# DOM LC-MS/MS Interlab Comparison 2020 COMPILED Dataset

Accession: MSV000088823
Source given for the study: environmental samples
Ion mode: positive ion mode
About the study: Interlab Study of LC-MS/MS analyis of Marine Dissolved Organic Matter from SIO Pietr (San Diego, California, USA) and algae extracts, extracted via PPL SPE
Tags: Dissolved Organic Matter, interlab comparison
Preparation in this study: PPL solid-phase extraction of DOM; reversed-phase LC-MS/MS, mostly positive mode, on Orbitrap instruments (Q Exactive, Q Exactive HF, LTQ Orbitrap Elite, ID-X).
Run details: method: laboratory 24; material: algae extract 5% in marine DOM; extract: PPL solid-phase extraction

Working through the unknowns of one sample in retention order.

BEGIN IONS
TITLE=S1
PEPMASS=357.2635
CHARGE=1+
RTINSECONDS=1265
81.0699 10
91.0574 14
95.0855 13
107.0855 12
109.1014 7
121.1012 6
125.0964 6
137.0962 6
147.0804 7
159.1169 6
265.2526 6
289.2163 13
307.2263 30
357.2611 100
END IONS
By mass alone: 137.0962 C9H13O+, 125.0964 C8H13O+, 121.1012 C9H13+, 109.1014 C8H13+, 107.0855 C8H11+, 95.0855 C7H11+, 81.0699 C6H9+. No confident formula. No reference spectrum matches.

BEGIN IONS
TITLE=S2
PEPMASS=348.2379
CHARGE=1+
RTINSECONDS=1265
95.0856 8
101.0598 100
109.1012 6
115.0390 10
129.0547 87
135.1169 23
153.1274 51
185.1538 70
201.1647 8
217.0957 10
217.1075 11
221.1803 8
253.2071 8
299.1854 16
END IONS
[M+NH4]+ of C17H30O6; a weak lead is 6-(5-hexoxy-5-oxopentanoyl)oxyhexanoic acid, CCCCCCOC(=O)CCCC(=O)OCCCCCC(=O)O or something close to it. Likely class: Fatty Acyls.
Assigned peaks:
  95.0856 C7H11+
  101.0598 C5H9O2+
  109.1012 C8H13+
  115.0390 C5H7O3+
  129.0547 C6H9O3+
  135.1169 C10H15+
  153.1274 C10H17O+ (loss of C7H17NO5)
  185.1538 C11H21O2+ (loss of C6H13NO4)
  201.1647 C15H21+ (loss of C2H13NO6)
  217.1075 C10H17O5+ (loss of C7H17NO)
  299.1854 C16H27O5+ (loss of CH7NO)

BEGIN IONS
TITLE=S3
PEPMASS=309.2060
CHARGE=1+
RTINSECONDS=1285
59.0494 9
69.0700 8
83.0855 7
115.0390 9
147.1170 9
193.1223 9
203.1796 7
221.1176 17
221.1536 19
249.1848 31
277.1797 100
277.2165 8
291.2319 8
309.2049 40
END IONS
Ion C18H29O4+, likely [M+H]+ of C18H28O4; structure open.
Assigned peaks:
  59.0494 C3H7O+
  69.0700 C5H9+
  83.0855 C6H11+
  115.0390 C5H7O3+ (loss of C13H22O)
  147.1170 C11H15+ (loss of C7H14O4)
  193.1223 C12H17O2+ (loss of C6H12O2)
  203.1796 C15H23+ (loss of C3H6O4)
  221.1176 C13H17O3+ (loss of C5H12O)
  221.1536 C14H21O2+ (loss of C4H8O2)
  249.1848 C16H25O2+ (loss of C2H4O2)
  277.1797 C17H25O3+ (loss of CH4O)
  309.2049 precursor

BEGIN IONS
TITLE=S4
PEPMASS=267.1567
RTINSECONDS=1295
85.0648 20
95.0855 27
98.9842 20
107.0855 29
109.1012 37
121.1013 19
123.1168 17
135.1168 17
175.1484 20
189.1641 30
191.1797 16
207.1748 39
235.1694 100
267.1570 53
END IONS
Ion C13H24NaO4+, likely [M+Na]+ of C13H24O4; structure open. Another ion of the same compound would help confirm this.
Assigned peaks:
  85.0648 C5H9O+ (loss of C8H15NaO3)
  95.0855 C7H11+ (loss of C6H13NaO4)
  107.0855 C8H11+ (loss of C5H13NaO4)
  109.1012 C8H13+ (loss of C5H11NaO4)
  121.1013 C9H13+ (loss of C4H11NaO4)
  123.1168 C9H15+ (loss of C4H9NaO4)
  135.1168 C10H15+ (loss of C3H9NaO4)
  175.1484 C13H19+ (loss of H5NaO4)
  267.1570 precursor

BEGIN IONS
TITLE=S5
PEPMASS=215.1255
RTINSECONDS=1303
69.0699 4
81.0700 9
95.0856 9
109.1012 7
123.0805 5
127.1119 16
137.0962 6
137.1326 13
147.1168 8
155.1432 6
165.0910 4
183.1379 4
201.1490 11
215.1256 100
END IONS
No confident formula. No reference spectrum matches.

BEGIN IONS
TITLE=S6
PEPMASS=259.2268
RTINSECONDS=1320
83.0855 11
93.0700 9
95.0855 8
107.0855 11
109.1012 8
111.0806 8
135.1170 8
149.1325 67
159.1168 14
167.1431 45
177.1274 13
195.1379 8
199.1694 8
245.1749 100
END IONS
Ion C15H31O3+, likely [M+H]+ of C15H30O3; structure open. Some main peaks are unassigned, so the spectrum may be mixed.

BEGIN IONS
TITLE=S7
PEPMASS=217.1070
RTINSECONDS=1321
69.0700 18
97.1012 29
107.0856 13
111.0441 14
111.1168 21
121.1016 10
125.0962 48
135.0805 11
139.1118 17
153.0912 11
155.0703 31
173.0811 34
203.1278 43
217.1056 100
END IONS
Neutral losses: CH2O2 + H2O to 153.0912. By mass alone: 173.0811 C8H13O4+, 155.0703 C8H11O3+, 153.0912 C9H13O2+, 139.1118 C9H15O+, 125.0962 C8H13O+, 111.1168 C8H15+, 111.0441 C6H7O2+, 107.0856 C8H11+, 97.1012 C7H13+, 69.0700 C5H9+. No confident formula. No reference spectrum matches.

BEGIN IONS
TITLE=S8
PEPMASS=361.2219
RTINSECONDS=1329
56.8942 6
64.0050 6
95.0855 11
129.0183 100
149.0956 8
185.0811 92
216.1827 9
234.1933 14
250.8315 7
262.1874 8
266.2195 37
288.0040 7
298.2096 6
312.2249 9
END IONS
[M+H]+ of C18H32O7; probably Tributyl citrate, CCCCOC(=O)CC(O)(CC(=O)OCCCC)C(=O)OCCCC or a near isomer. Likely class: Carboxylic acids and derivatives.
Structure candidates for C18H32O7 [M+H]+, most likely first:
  Tributyl citrate, CCCCOC(=O)CC(O)(CC(=O)OCCCC)C(=O)OCCCC: 0.38
  tris(2-methylpropyl) 2-hydroxypropane-1,2,3-tricarboxylate, CC(C)COC(=O)CC(O)(CC(=O)OCC(C)C)C(=O)OCC(C)C: 0.08
  dibutyl 2-(1-butylperoxyethenyl)-2-hydroxybutanedioate, C=C(OOCCCC)C(O)(CC(=O)OCCCC)C(=O)OCCCC: 0.07
  not listed: 0.47
Assigned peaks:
  95.0855 C7H11+
  129.0183 C5H5O4+
  149.0956 C10H13O+
  185.0811 C9H13O4+ (loss of C9H20O3)

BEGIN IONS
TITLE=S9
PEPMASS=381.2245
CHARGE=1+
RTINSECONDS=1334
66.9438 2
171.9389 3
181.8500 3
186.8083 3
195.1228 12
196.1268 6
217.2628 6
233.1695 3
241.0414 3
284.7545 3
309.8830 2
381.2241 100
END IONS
Tentative composition C19H34NaO6+. Another ion of the same compound would help confirm this.

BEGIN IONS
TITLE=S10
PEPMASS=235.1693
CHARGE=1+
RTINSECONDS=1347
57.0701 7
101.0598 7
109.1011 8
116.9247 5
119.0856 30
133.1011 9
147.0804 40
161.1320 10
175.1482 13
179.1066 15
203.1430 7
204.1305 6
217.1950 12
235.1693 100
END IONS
Ion C15H23O2+, likely [M+H]+ of C15H22O2; structure open.
Assigned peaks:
  57.0701 C4H9+ (loss of C11H14O2)
  101.0598 C5H9O2+ (loss of C10H14)
  109.1011 C8H13+ (loss of C7H10O2)
  119.0856 C9H11+ (loss of C6H12O2)
  133.1011 C10H13+ (loss of C5H10O2)
  147.0804 C10H11O+ (loss of C5H12O)
  161.1320 C12H17+ (loss of C3H6O2)
  175.1482 C13H19+ (loss of C2H4O2)
  179.1066 C11H15O2+ (loss of C4H8)
  203.1430 C14H19O+ (loss of CH4O)
  235.1693 precursor

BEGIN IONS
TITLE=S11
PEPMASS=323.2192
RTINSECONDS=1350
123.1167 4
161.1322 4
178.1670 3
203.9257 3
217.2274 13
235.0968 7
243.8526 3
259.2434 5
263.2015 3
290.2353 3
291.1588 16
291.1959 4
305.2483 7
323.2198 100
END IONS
The ion is C17H32NaO4+. Another ion of the same compound would help confirm this.

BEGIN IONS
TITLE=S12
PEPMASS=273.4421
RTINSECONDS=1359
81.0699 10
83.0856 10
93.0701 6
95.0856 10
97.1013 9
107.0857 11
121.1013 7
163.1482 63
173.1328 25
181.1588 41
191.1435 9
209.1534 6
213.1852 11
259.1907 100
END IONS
No confident formula. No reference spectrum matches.

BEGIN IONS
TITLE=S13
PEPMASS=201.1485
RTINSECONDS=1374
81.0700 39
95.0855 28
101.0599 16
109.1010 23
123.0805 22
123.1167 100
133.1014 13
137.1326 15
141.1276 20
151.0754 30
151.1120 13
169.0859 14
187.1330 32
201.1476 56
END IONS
Ion C11H21O3+, likely [M+H]+ of C11H20O3; structure open.
Assigned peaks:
  81.0700 C6H9+ (loss of C5H12O3)
  95.0855 C7H11+ (loss of C4H10O3)
  101.0599 C5H9O2+ (loss of C6H12O)
  109.1010 C8H13+ (loss of C3H8O3)
  123.0805 C8H11O+ (loss of C3H10O2)
  123.1167 C9H15+ (loss of C2H6O3)
  133.1014 C10H13+ (loss of CH8O3)
  137.1326 C10H17+ (loss of CH2O2 + H2O)
  141.1276 C9H17O+ (loss of C2H4O2)
  151.1120 C10H15O+ (loss of CH6O2)
  187.1330 C10H19O3+ (loss of CH2)
  201.1476 precursor

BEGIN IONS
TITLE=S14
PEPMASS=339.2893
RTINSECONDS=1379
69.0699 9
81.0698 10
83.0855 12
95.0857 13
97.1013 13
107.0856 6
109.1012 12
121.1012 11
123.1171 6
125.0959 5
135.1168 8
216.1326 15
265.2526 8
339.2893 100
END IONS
The ion is C21H39O3+. Likely class: Glycerolipids.
Assigned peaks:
  69.0699 C5H9+
  81.0698 C6H9+
  83.0855 C6H11+
  95.0857 C7H11+
  97.1013 C7H13+
  107.0856 C8H11+
  109.1012 C8H13+
  121.1012 C9H13+
  123.1171 C9H15+
  125.0959 C8H13O+
  135.1168 C10H15+
  265.2526 C18H33O+ (loss of C3H6O2)
  339.2893 precursor

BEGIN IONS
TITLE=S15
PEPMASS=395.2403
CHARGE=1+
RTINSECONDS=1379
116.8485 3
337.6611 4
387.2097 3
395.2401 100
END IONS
The ion is C20H36NaO6+. Another ion of the same compound would help confirm this.
